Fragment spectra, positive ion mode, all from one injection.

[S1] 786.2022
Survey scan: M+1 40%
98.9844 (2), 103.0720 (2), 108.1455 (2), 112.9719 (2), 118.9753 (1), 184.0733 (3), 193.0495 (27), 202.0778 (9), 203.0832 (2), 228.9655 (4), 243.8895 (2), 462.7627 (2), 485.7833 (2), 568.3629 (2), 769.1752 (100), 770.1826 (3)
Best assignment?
[M+NH4]+ of C40H32O16; best candidate, uncertain: O=C1OCCOC(=O)c2ccc(cc2)C(=O)OCCOC(=O)c2ccc(cc2)C(=O)OCCOC(=O)c2ccc(cc2)C(=O)OCCOC(=O)c2ccc1cc2. This scan alone may not settle the call. Estimated probability 0.67. It comes off at 282 s. Energy setting: 23.
Chance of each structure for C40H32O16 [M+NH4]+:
  O=C1OCCOC(=O)c2ccc(cc2)C(=O)OCCOC(=O)c2ccc(cc2)C(=O)OCCOC(=O)c2ccc(cc2)C(=O)OCCOC(=O)c2ccc1cc2, p=0.67
  other, p=0.33
Assigned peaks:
  193.0495 C10H9O4+
  769.1752 C40H33O16+ (NH3 lost)

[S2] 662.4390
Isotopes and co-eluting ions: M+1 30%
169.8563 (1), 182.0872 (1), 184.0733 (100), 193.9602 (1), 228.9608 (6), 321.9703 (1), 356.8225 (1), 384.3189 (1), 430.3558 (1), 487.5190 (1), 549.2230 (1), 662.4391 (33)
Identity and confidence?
Best ion formula, uncertain: C34H65NO9P+. Estimated probability 0.74. It comes off at 282 s. Energy setting: 23.
Assigned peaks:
  184.0733 C5H15NO4P+
  662.4391 C34H65NO9P+ precursor

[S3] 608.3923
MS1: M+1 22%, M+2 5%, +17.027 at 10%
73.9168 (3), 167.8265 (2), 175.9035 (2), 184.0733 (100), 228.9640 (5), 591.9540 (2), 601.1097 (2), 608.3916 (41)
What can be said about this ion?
Likely the lipid PC 22:1;O (C30H59NO9P, [M]+). Estimated probability 0.74. It comes off at 283 s. Energy setting: 23.
Assigned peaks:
  184.0733 C5H15NO4P+
  608.3916 C30H59NO9P+ precursor

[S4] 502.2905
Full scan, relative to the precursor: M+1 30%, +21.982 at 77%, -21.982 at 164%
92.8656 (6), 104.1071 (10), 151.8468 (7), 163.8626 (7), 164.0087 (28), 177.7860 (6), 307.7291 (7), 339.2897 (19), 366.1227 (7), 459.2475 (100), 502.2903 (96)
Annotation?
Likely formula C23H46NO7P ([M+Na]+, ion C23H46NNaO7P+). Class: Glycerophospholipids. Estimated probability 0.93. It comes off at 283 s. Energy setting: 23.
Assigned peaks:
  104.1071 C5H14NO+
  164.0087 C2H8NNaO4P+
  339.2897 C21H39O3+
  459.2475 C21H41NaO7P+ (C2H5N lost)
  502.2903 C23H46NNaO7P+ precursor

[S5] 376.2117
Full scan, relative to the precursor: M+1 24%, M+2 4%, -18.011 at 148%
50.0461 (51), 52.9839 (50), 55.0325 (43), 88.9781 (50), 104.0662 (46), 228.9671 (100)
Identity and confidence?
Best ion formula, uncertain: C21H30NO5+. This scan alone may not settle the call. Much of the strong signal is not assigned to this ion. It comes off at 284 s. Energy setting: 23.

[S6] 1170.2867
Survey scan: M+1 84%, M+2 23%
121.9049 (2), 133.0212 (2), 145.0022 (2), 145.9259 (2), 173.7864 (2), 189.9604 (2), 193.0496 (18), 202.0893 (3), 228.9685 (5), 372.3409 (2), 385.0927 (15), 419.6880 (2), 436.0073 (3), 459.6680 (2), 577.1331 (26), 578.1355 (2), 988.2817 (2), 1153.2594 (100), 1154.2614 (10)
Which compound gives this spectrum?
[M+NH4]+ of C60H48O24; best candidate, uncertain: O=C1OCCOC(=O)c2ccc(cc2)C(=O)OCCOC(=O)c2ccc(cc2)C(=O)OCCOC(=O)c2ccc(cc2)C(=O)OCCOC(=O)c2ccc(cc2)C(=O)OCCOC(=O)c2ccc(cc2)C(=O)OCCOC(=O)c2ccc1cc2. Estimated probability 0.66. It comes off at 285 s. Energy setting: 23.
Chance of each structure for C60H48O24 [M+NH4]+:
  O=C1OCCOC(=O)c2ccc(cc2)C(=O)OCCOC(=O)c2ccc(cc2)C(=O)OCCOC(=O)c2ccc(cc2)C(=O)OCCOC(=O)c2ccc(cc2)C(=O)OCCOC(=O)c2ccc(cc2)C(=O)OCCOC(=O)c2ccc1cc2, p=0.66
  other, p=0.34
Assigned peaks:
  193.0496 C10H9O4+
  385.0927 C20H17O8+
  1153.2594 C60H49O24+ (NH3 lost)

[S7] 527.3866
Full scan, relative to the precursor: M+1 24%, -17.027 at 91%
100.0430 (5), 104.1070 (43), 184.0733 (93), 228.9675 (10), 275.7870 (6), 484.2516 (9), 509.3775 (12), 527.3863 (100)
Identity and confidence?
Precursor loses H2O to 509.3775. Formula candidates: C29H55N2O4S+ (score 0.36, explains 64%). It comes off at 285 s. Energy setting: 23.

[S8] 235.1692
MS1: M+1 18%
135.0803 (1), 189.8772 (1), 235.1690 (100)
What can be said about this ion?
The ion is C15H23O2+. This scan alone may not settle the call. Estimated probability 0.97. It comes off at 285 s. Energy setting: 23.
Assigned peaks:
  135.0803 C9H11O+
  235.1690 C15H23O2+ precursor

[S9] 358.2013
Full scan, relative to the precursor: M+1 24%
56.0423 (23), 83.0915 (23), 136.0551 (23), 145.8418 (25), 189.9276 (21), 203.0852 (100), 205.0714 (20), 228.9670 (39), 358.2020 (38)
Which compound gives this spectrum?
Best ion formula, uncertain: C21H28NO4+. This scan alone may not settle the call. It comes off at 286 s. Energy setting: 23.

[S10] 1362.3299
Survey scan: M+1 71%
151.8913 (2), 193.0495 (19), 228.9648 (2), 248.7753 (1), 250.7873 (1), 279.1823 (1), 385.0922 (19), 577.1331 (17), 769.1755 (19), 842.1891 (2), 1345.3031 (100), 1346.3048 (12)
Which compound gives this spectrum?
[M+NH4]+ of C70H56O28; a weak lead is O=C1OCCOC(=O)c2ccc(cc2)C(=O)OCCOC(=O)c2ccc(cc2)C(=O)OCCOC(=O)c2ccc(cc2)C(=O)OCCOC(=O)c2ccc(cc2)C(=O)OCCOC(=O)c2ccc(cc2)C(=O)OCCOC(=O)c2ccc(cc2)C(=O)OCCOC(=O)c2ccc1cc2 or something close to it. Estimated probability 0.51. It comes off at 286 s. Energy setting: 23.
Chance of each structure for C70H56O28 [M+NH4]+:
  O=C1OCCOC(=O)c2ccc(cc2)C(=O)OCCOC(=O)c2ccc(cc2)C(=O)OCCOC(=O)c2ccc(cc2)C(=O)OCCOC(=O)c2ccc(cc2)C(=O)OCCOC(=O)c2ccc(cc2)C(=O)OCCOC(=O)c2ccc(cc2)C(=O)OCCOC(=O)c2ccc1cc2, p=0.18
  other, p=0.82
Assigned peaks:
  193.0495 C10H9O4+
  385.0922 C20H17O8+
  1345.3031 C70H57O28+ (NH3 lost)

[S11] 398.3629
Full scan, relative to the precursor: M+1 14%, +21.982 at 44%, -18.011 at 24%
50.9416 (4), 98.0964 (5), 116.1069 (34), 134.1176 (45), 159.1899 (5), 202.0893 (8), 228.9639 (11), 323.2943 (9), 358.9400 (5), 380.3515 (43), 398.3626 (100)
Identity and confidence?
A weak lead: FA 18:1 amide of diisopropanolamine, C24H47NO3, [M+H]+. Estimated probability 0.61. It comes off at 287 s. Energy setting: 23.
Assigned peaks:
  98.0964 C6H12N+
  116.1069 C6H14NO+
  134.1176 C6H16NO2+
  323.2943 C21H39O2+ (C3H9NO lost)
  380.3515 C24H46NO2+ (H2O lost)
  398.3626 C24H48NO3+ precursor

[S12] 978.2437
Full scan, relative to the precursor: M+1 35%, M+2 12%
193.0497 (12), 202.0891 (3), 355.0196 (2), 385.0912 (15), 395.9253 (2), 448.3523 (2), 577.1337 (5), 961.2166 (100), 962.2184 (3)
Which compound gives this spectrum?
Likely O=C1OCCOC(=O)c2ccc(cc2)C(=O)OCCOC(=O)c2ccc(cc2)C(=O)OCCOC(=O)c2ccc(cc2)C(=O)OCCOC(=O)c2ccc(cc2)C(=O)OCCOC(=O)c2ccc1cc2 (C50H40O20, [M+NH4]+). Estimated probability 0.80. It comes off at 287 s. Energy setting: 23.
Chance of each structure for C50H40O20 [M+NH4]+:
  O=C1OCCOC(=O)c2ccc(cc2)C(=O)OCCOC(=O)c2ccc(cc2)C(=O)OCCOC(=O)c2ccc(cc2)C(=O)OCCOC(=O)c2ccc(cc2)C(=O)OCCOC(=O)c2ccc1cc2, p=0.80
  other, p=0.20
Assigned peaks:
  193.0497 C10H9O4+
  385.0912 C20H17O8+
  577.1337 C30H25O12+
  961.2166 C50H41O20+ (NH3 lost)

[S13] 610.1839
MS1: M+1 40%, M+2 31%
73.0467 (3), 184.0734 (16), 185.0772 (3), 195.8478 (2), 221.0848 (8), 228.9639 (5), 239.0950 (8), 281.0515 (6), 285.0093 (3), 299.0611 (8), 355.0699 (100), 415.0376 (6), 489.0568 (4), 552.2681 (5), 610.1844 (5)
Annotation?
Likely siloxane background ion. Estimated probability 0.95. It comes off at 288 s. Energy setting: 23.

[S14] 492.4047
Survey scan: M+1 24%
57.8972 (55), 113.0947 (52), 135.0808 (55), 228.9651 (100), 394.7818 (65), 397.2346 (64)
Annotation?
Best ion formula, uncertain: C30H54NO4+. This scan alone may not settle the call. Much of the strong signal is not assigned to this ion. It comes off at 288 s. Energy setting: 23.

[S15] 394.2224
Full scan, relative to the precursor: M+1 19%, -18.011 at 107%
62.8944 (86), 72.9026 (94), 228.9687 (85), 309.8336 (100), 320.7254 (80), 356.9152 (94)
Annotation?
Best ion formula, uncertain: C21H32NO6+. This scan alone may not settle the call. Much of the strong signal is not assigned to this ion. It comes off at 290 s. Energy setting: 23.

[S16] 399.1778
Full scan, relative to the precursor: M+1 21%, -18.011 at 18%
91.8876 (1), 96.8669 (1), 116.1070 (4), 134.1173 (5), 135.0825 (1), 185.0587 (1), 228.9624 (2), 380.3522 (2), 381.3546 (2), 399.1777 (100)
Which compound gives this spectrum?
Best ion formula, uncertain: C21H28NaO6+. This ion alone may not settle the call. It comes off at 292 s. Energy setting: 23.

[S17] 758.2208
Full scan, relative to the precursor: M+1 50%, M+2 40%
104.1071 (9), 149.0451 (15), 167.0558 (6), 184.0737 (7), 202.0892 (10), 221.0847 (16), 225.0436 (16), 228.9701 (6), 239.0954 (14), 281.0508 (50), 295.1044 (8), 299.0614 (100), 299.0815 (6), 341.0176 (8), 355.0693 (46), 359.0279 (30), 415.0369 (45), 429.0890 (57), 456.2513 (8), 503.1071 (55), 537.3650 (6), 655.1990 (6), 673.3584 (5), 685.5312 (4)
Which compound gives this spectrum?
No annotation. It comes off at 293 s. Energy setting: 23.

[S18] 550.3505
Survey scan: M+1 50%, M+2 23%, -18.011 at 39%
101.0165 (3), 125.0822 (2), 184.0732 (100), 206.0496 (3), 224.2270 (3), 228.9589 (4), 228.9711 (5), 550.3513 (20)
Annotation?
A weak lead: PC 19:1, C27H52NO8P, [M+H]+. Estimated probability 0.63. It comes off at 293 s. Energy setting: 23.
Assigned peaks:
  184.0732 C5H15NO4P+
  550.3513 C27H53NO8P+ precursor

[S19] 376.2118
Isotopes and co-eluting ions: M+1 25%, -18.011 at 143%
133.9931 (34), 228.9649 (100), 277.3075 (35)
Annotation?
Best ion formula, uncertain: C21H30NO5+. This scan alone may not settle the call. It comes off at 295 s. Energy setting: 23.

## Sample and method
Organism or sample type: Homo sapiens
Instrument: Thermo Orbitrap Exploris 240
Treatment: mock infection
Material: cultured fibroblast cells
Strain: HFF-hTERT fibroblasts
Time: 72 hours post infection
Sample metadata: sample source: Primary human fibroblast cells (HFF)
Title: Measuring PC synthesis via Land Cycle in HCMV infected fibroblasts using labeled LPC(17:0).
